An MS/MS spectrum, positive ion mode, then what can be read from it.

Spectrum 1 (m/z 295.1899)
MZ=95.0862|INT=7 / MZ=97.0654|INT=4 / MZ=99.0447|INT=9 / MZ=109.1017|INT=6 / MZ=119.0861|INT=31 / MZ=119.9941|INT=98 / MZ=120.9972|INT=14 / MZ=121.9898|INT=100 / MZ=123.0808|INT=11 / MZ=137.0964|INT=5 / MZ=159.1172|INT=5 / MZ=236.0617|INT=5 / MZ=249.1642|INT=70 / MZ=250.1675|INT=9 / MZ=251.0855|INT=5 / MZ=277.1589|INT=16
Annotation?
By mass alone: 159.1172 C12H15+, 123.0808 C8H11O+, 119.0861 C9H11+, 109.1017 C8H13+, 99.0447 C5H7O2+, 95.0862 C7H11+. Eluted at 25.4 min.

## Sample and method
Source given for the study: environmental samples
Method: amino acid targeted analysis
Material: fracking fluid
Study: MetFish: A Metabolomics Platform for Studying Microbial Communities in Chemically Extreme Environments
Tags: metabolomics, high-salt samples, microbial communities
